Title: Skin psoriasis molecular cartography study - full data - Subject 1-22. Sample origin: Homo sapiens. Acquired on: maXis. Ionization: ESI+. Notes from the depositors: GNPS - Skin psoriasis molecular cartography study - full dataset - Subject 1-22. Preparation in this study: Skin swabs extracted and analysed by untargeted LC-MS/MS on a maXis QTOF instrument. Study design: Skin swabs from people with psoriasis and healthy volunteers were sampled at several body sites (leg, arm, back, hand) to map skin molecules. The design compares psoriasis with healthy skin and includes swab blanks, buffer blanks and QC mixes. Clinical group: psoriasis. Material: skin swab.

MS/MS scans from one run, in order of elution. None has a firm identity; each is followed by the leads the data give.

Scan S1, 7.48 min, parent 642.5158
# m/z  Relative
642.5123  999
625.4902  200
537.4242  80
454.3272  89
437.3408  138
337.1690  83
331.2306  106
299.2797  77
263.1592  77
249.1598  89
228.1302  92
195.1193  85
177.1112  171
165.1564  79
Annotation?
Best ion formula, uncertain: C33H72NO10+. This scan alone may not settle the call.

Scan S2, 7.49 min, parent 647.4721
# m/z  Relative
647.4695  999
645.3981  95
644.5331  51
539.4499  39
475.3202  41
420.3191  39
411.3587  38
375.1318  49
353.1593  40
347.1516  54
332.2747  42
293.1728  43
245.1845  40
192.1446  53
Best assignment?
Best ion formula, uncertain: C33H68NaO10+. Another ion of the same compound would help confirm this.

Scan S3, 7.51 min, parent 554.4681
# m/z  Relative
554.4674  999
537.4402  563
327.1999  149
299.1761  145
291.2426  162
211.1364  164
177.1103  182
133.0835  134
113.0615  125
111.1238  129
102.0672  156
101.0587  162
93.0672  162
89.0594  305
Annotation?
Precursor loses NH3 to 537.4402. By mass alone: 89.0594 C4H9O2+.

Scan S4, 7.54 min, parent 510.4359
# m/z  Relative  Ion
510.4324  999  C27H60NO7+ precursor
507.3875  93
507.3211  101
494.4035  338  C26H56NO7+ (loss of CH4)
493.4097  982  C27H57O7+ (loss of NH3)
437.2968  101
397.2633  91
347.2169  124
343.3243  104
257.2403  101
197.1082  94
177.1180  123
133.0852  164
89.0620  94
Best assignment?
Composition C27H60NO7+; not identified further. Likely class: Organooxygen compounds. This scan alone may not settle the call. Confidence 0.98.

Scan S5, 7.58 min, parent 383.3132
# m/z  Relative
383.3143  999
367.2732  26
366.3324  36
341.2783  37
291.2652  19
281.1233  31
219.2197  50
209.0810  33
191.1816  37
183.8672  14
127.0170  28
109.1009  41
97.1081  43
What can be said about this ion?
Best ion formula, uncertain: C21H44NaO4+. Another ion of the same compound would help confirm this.

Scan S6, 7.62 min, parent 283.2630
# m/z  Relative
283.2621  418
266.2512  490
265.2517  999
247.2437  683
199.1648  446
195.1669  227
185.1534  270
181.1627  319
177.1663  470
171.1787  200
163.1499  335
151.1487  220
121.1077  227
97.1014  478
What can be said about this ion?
Composition C18H35O2+; not identified further. Much of the strong signal is not assigned to this ion.

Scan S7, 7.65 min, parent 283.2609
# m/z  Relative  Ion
266.2541  120
265.2536  999  C18H33O+ (loss of H2O)
248.2398  216
247.2447  201
199.1746  185
195.1728  294  C13H23O+ (loss of C5H12O)
171.1311  149
165.1634  110  C12H21+
157.1244  103
139.1091  249
135.1172  247  C10H15+
127.1537  123
111.1167  128  C8H15+
101.0593  146  C5H9O2+
Identity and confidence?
Best ion formula, uncertain: C18H35O2+. Confidence 0.68.

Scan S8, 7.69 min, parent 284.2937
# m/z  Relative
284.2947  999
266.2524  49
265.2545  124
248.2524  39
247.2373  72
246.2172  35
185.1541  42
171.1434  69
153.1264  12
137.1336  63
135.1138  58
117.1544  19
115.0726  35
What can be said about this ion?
Best ion formula, uncertain: C18H38NO+.

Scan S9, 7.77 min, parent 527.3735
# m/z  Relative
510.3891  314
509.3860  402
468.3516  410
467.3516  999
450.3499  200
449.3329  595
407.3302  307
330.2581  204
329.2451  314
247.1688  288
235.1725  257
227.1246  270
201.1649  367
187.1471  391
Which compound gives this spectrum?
Best ion formula, uncertain: C33H51O5+. Much of the strong signal is not assigned to this ion.

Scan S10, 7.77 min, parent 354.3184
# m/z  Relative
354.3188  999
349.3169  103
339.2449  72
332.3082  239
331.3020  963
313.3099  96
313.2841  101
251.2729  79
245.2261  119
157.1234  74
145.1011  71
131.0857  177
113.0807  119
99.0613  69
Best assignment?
By mass alone: 145.1011 C11H13+, 131.0857 C10H11+.

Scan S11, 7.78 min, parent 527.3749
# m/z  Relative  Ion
468.3732  224
468.3482  203
467.3482  999  C31H47O3+ (loss of C2H4O2)
449.3414  315  C31H45O2+ (loss of C2H6O3)
407.3339  170
329.2493  264  C22H33O2+
269.2266  150  C20H29+
201.1639  207  C15H21+
199.1461  179
189.1657  150
187.1481  460  C14H19+
175.1493  667  C13H19+
151.1069  216
95.0854  172  C7H11+
What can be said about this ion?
Best ion formula, uncertain: C33H51O5+. Confidence 0.83.

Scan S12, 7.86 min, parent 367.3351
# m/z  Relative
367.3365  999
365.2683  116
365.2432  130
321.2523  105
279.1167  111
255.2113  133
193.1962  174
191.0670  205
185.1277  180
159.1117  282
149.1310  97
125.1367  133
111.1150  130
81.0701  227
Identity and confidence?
Best ion formula, uncertain: C27H43+. This scan alone may not settle the call.

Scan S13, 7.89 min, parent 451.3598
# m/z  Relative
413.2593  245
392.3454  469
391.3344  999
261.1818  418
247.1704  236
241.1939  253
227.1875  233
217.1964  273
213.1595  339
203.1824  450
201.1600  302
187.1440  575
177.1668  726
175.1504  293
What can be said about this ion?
No confident match or formula.

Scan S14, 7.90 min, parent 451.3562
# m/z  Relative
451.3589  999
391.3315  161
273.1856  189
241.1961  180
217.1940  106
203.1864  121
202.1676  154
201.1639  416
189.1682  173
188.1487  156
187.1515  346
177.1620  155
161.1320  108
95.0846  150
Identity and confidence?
Composition C31H47O2+; not identified further.

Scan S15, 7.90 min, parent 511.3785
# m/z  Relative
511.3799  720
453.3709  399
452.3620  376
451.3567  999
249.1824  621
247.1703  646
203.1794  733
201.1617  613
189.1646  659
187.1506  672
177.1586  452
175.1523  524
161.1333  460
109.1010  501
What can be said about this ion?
Composition C33H51O4+; not identified further.

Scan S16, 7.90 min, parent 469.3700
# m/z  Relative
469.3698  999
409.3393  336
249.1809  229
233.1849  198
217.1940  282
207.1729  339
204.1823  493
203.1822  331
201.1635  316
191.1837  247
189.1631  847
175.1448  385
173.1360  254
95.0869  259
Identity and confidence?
Composition C31H49O3+; not identified further. This scan alone may not settle the call. Much of the strong signal is not assigned to this ion.

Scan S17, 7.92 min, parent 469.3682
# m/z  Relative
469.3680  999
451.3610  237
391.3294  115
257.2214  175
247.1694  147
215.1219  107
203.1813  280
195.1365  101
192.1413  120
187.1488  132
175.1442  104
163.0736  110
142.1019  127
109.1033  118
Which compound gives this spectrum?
Best ion formula, uncertain: C31H49O3+.

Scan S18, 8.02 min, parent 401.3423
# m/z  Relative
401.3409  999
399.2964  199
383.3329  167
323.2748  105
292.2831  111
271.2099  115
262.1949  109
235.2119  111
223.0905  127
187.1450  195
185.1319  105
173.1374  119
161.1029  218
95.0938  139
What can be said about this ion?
Best ion formula, uncertain: C27H45O2+. This scan alone may not settle the call.

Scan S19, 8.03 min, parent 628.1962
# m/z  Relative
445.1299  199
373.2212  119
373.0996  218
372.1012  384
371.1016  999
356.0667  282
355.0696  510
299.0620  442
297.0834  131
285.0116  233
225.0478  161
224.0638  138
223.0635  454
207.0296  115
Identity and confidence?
Reads as siloxane background ion. Confidence 0.95.

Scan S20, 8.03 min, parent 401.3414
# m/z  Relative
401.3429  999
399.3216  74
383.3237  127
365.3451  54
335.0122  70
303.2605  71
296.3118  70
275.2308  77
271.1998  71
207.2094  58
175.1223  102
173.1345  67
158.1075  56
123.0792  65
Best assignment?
Best ion formula, uncertain: C27H45O2+.

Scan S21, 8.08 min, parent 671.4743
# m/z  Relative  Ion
669.4598  149
654.4571  233
653.4602  701  C37H65O9+ (loss of H2O)
484.3690  276
483.3658  749  C28H51O6+
416.2416  249  C21H36O8+•
415.2320  756  C21H35O8+
398.2321  239  C21H34O7+•
397.2234  999  C21H33O7+
228.1270  179
227.1271  971  C12H19O4+
189.1122  272  C9H17O4+
171.1016  142  C9H15O3+
153.0919  99  C9H13O2+
What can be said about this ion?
Best ion formula, uncertain: C37H67O10+.

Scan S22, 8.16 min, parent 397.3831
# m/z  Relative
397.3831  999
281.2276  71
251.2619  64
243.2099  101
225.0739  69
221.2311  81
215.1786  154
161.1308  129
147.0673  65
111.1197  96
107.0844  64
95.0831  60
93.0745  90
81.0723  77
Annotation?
Best ion formula, uncertain: C29H49+.

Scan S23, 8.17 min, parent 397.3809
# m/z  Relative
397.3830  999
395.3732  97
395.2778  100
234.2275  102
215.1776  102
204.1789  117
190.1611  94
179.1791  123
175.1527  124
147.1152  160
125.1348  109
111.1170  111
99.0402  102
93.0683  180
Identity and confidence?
Best ion formula, uncertain: C29H49+. This scan alone may not settle the call.

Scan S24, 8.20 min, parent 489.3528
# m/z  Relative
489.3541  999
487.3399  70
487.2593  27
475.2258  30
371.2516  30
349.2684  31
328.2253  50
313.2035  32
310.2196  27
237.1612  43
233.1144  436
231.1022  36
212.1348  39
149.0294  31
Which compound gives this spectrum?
Best ion formula, uncertain: C30H49O5+. This scan alone may not settle the call.

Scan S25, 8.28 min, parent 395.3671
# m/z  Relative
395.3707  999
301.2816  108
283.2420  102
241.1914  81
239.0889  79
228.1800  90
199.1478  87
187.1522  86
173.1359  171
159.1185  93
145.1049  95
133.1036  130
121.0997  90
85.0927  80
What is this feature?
Unknown.

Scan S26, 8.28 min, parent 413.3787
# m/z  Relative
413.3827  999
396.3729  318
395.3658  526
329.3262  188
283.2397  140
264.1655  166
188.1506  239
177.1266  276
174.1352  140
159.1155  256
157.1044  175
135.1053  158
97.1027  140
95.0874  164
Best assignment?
Precursor loses H2O to 395.3658. Candidate ion formulas, none certain: C29H49O+ 0.87. Assuming C29H49O+: fragments: 395.3658 C29H47+, 283.2397 C21H31+, 177.1266 C12H17O+, 159.1155 C12H15+.

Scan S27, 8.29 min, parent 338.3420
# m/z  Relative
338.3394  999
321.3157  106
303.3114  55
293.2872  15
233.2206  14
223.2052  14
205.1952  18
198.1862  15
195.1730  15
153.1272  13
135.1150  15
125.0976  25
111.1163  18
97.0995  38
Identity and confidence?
Tentatively the lipid FA 22:1 amide (C22H43NO, [M+H]+).

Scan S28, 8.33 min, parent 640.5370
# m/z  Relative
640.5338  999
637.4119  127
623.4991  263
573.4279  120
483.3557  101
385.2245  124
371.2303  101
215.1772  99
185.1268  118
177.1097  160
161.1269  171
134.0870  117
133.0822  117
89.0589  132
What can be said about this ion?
Best ion formula, uncertain: C34H74NO9+. This scan alone may not settle the call.

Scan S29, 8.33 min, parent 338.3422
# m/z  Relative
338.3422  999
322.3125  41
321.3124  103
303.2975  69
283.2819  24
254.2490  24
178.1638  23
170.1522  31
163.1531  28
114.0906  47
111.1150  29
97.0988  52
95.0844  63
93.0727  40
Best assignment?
Probably FA 22:1 amide, C22H43NO, as [M+H]+.
